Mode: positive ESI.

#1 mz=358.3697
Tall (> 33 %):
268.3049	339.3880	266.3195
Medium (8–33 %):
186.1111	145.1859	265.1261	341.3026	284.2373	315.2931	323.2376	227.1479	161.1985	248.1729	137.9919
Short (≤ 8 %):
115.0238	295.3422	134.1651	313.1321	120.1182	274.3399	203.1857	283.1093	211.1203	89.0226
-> Ion formula probably C22H48NO2+. RT 16.8 min.

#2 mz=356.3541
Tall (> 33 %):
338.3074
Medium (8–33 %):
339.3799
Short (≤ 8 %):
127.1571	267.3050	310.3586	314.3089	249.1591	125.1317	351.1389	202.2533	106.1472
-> Ion formula C22H46NO2+; adduct and structure open. Much of the strong signal is not assigned to this ion. RT 16.9 min.

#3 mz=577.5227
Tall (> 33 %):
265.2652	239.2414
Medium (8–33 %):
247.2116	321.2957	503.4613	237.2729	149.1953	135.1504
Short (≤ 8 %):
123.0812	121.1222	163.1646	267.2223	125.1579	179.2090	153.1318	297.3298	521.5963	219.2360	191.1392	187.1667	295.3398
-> Ion formula C37H69O4+; adduct and structure open. A better scan would help confirm this. Much of the strong signal is not assigned to this ion. RT 16.9 min.

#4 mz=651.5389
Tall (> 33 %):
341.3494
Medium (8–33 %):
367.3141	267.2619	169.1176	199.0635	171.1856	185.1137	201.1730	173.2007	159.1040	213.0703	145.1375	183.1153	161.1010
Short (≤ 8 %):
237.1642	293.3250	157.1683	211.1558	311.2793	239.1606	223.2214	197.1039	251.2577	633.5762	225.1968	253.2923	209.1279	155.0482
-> Ion formula probably C43H71O4+. A better scan would help confirm this. Much of the strong signal is not assigned to this ion. RT 16.9 min.

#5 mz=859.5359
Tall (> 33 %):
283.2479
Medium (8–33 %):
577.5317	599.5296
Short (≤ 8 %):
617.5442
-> Ion formula probably C43H81NaO13P+. A better scan would help confirm this. Much of the strong signal is not assigned to this ion. RT 16.9 min.

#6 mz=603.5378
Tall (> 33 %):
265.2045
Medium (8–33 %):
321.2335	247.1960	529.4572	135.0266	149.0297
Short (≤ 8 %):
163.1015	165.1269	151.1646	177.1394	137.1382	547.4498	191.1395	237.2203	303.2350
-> Ion formula C39H71O4+; adduct and structure open. A better scan would help confirm this. Much of the strong signal is not assigned to this ion. RT 16.9 min.

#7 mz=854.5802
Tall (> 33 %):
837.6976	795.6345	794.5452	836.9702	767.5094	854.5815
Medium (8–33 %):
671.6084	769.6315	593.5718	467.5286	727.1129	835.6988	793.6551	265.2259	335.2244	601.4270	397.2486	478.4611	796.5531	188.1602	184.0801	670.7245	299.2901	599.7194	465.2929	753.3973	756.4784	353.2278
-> Ion formula probably C43H85NO13P+. A better scan would help confirm this. RT 17.0 min.

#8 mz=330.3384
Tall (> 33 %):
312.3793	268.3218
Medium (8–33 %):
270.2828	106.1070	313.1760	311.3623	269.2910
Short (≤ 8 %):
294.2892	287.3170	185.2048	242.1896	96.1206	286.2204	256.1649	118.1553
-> Ion formula probably C20H44NO2+. Much of the strong signal is not assigned to this ion. RT 17.0 min.

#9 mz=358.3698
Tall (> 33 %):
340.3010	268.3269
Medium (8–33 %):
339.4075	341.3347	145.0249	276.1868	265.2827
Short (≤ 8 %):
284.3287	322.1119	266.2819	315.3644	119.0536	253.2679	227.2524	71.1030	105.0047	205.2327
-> Ion formula probably C22H48NO2+. A better scan would help confirm this. RT 17.0 min.

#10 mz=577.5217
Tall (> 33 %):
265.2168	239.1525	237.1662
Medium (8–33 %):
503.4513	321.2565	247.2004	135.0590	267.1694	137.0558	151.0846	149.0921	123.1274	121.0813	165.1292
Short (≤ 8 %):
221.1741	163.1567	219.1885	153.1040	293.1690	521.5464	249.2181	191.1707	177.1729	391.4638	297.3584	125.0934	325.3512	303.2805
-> Ion formula probably C37H69O4+. Much of the strong signal is not assigned to this ion. RT 17.0 min.

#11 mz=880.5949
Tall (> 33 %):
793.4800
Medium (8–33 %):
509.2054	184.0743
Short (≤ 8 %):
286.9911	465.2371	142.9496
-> Ion formula probably C45H87NO13P+. A better scan would help confirm this. RT 17.0 min.

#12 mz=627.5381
Tall (> 33 %):
341.3072 [C21H41O3+]	627.5387 [C41H71O4+ precursor]	95.0861 [C7H11+]
Medium (8–33 %):
119.0863 [C9H11+]	203.1808 [C15H23+]	109.1019 [C8H13+]	91.0548 [C7H7+]	133.1021 [C10H13+]	105.0705 [C8H9+]	93.0704 [C7H9+]	97.1018 [C7H13+]	123.1176 [C9H15+]	121.1020 [C9H13+]	395.3183 [C24H43O4+]	107.0862 [C8H11+]	131.0864 [C10H11+]	147.1177 [C11H15+]	117.0706 [C9H9+]
Short (≤ 8 %):
267.2701 [C18H35O+]	111.1176 [C8H15+]	269.2284 [C20H29+]	135.1177 [C10H15+]	145.1022 [C11H13+]	171.1180 [C13H15+]	161.1336 [C12H17+]	157.1023 [C12H13+]	97.0654 [C6H9O+]	137.1334 [C10H17+]
-> Ion formula probably C41H71O4+. RT 17.1 min.

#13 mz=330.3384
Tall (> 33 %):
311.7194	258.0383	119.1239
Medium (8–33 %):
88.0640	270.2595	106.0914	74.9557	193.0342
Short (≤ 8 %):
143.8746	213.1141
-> Ion formula probably C20H44NO2+. Much of the strong signal is not assigned to this ion. RT 17.1 min.

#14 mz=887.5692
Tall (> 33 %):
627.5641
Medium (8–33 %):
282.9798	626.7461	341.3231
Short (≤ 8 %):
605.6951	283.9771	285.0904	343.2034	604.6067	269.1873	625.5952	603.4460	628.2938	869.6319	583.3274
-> Ion formula probably C47H84O13P+. A better scan would help confirm this. RT 17.2 min.

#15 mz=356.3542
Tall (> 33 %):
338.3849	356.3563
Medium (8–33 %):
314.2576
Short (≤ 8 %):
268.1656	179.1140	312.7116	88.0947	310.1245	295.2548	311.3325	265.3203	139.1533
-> Ion formula probably C22H46NO2+. Much of the strong signal is not assigned to this ion. RT 17.2 min.

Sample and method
Organism: Homo sapiens
Acquired on: LTQ Orbitrap Velos
Preparation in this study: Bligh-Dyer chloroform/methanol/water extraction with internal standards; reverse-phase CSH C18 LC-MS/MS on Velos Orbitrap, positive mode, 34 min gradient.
Treatment: viral protein NSP1 plasmid
Time: 48 h
Strain: HEK293T
Material: cells
Dataset: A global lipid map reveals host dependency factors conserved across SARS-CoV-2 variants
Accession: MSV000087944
